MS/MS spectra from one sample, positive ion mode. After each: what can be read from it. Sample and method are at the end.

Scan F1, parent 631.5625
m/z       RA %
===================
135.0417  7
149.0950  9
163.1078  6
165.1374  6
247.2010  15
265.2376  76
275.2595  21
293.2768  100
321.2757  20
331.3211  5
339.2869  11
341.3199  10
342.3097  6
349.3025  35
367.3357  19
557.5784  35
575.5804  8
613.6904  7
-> Composition C41H75O4+; not identified further. A better scan would help confirm this. Some main peaks are unassigned, so the spectrum may be mixed. Retention 70.1 min.

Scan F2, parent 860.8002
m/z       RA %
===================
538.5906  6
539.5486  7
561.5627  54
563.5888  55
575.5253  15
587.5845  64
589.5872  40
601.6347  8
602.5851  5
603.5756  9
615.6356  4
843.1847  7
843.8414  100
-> Best ion formula, uncertain: C55H106NO5+. A better scan would help confirm this. Retention 69.8 min.

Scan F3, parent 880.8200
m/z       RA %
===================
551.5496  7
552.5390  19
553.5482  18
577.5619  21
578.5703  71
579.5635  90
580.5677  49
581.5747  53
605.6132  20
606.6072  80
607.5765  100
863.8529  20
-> Best ion formula, uncertain: C55H108NO6+. The selected precursor is its M+2 isotope peak. Retention 70.3 min.

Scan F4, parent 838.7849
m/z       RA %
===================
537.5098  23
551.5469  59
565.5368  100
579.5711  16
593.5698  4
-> Best ion formula, uncertain: C52H104NO6+. A better scan would help confirm this. Retention 70.5 min.

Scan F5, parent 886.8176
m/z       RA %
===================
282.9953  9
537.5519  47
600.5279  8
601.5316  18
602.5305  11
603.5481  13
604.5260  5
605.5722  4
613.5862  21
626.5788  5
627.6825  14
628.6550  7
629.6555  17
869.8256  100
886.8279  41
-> Best ion formula, uncertain: C57H108NO5+. A better scan would help confirm this. Retention 70.6 min.

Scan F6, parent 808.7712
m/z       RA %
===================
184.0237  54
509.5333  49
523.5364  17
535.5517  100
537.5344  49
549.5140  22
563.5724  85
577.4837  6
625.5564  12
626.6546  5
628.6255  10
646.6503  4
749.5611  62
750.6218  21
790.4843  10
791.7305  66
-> Best ion formula, uncertain: C51H102NO5+. Retention 69.9 min.

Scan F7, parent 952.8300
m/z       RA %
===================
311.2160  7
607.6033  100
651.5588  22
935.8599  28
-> Composition C61H110NO6+; not identified further. Class: Glycerolipids. A better scan would help confirm this. Estimated probability 0.92. Retention 69.8 min.
Peak formulas, by exact mass: m/z 607.6033 C43H77N+•

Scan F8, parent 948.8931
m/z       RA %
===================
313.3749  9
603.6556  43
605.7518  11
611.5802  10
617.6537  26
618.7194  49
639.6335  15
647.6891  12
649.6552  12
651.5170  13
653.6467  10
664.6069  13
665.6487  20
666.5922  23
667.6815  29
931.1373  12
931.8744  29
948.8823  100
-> Composition C60H118NO6+; not identified further. A better scan would help confirm this. Retention 70.5 min.

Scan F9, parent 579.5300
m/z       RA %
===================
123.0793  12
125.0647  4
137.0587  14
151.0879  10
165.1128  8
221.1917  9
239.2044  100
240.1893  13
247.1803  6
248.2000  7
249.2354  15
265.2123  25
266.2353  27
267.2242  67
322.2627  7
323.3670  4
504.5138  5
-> Best ion formula, uncertain: C37H71O4+. A better scan would help confirm this. Retention 70.4 min.

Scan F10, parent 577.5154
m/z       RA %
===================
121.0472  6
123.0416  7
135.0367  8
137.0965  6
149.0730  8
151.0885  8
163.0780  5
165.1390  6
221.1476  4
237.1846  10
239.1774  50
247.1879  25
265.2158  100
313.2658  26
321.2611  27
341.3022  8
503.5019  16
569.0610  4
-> Best ion formula, uncertain: C37H69O4+. Estimated probability 0.79. Retention 69.7 min.
Peak formulas, by exact mass: m/z 237.1846 C15H25O2+; m/z 239.1774 C18H23+; m/z 265.2158 C17H29O2+; m/z 341.3022 C21H41O3+

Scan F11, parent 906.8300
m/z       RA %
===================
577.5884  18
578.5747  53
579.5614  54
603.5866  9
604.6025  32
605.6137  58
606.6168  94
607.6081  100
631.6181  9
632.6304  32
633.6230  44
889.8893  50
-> Best ion formula, uncertain: C57H110NO6+. The selected precursor is its M+2 isotope peak. Retention 70.0 min.

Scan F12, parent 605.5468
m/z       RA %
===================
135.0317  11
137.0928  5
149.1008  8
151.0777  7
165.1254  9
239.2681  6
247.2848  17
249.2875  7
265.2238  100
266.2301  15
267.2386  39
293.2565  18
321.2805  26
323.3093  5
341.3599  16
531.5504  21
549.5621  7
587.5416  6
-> Composition C39H73O4+; not identified further. A better scan would help confirm this. Retention 69.9 min.

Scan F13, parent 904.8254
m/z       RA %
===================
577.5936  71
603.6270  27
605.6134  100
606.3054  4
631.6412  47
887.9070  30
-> Best ion formula, uncertain: C57H110NO6+. A better scan would help confirm this. Retention 69.9 min.

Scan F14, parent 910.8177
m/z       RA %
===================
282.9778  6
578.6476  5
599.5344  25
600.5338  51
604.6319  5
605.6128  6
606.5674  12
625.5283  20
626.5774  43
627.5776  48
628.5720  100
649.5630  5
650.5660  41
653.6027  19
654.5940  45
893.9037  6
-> Best ion formula, uncertain: C59H108NO5+. A better scan would help confirm this. Retention 70.1 min.

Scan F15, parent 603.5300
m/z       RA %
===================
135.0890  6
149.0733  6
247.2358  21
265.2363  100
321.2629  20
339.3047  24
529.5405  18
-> Composition C39H71O4+; not identified further. A better scan would help confirm this. Some main peaks are unassigned, so the spectrum may be mixed. Retention 70.2 min.

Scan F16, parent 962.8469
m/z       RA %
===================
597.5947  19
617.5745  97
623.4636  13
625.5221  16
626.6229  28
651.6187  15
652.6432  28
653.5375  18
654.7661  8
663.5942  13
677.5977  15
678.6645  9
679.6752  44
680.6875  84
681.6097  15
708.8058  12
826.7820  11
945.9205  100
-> Best ion formula, uncertain: C63H112NO5+. Another ion of the same compound would help confirm this. Retention 70.1 min.

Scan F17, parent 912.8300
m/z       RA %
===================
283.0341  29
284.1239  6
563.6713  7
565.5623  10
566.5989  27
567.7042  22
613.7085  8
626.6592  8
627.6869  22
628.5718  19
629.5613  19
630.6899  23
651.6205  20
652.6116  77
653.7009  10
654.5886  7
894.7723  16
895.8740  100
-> Best ion formula, uncertain: C59H110NO5+. A better scan would help confirm this. Retention 70.6 min.

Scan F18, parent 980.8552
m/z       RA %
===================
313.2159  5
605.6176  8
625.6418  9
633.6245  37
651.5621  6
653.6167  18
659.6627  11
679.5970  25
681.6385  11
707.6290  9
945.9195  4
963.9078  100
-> Best ion formula, uncertain: C63H114NO6+. A better scan would help confirm this. Retention 70.0 min.

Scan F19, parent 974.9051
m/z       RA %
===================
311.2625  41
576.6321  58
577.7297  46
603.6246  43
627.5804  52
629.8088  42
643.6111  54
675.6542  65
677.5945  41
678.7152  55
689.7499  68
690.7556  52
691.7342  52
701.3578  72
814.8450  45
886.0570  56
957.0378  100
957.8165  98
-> Best ion formula, uncertain: C62H120NO6+. Retention 70.2 min.

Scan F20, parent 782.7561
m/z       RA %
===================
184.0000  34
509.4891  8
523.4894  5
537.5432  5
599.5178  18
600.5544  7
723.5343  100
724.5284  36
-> Best ion formula, uncertain: C49H100NO5+. Some main peaks are unassigned, so the spectrum may be mixed. Retention 70.3 min.

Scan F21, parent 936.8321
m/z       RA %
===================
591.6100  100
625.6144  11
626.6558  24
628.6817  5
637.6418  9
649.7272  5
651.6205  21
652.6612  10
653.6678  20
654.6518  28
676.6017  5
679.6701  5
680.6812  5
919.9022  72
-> Best ion formula, uncertain: C61H110NO5+. A better scan would help confirm this. Retention 70.3 min.

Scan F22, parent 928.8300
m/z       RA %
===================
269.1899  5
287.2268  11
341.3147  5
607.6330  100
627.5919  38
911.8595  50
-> Best ion formula, uncertain: C59H110NO6+. A better scan would help confirm this. Retention 70.4 min.

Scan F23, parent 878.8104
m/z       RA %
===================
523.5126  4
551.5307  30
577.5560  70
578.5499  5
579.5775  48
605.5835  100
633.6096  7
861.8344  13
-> Best ion formula, uncertain: C55H108NO6+. A better scan would help confirm this. Retention 70.2 min.

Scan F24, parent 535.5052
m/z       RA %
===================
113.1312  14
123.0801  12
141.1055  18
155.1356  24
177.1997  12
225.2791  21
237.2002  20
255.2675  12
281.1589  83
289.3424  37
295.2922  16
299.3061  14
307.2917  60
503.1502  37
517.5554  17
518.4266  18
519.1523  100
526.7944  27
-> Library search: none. No formula scored well. Fragments with one fitting formula: 123.0801 C8H11O+. Retention 70.0 min.

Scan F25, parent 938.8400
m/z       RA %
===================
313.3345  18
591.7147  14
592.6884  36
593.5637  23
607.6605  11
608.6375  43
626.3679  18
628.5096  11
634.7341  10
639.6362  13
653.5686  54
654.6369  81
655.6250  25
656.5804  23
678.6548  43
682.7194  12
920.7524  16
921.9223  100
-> Best ion formula, uncertain: C61H110NO5+. The selected precursor is its M+2 isotope peak. Retention 70.2 min.

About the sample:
Species: Homo sapiens
Acquired on: LTQ Orbitrap Velos
Preparation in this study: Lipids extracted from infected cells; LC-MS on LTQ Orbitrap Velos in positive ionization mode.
Time: 36 h post-infection
Method: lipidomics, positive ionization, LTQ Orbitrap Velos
Dose: MOI 5
Strain: 2B4
Material: cells
Treatment: icSARS-CoV delta ORF6 mutant infection
Project: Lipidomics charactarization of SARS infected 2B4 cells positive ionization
Tags: proteomics
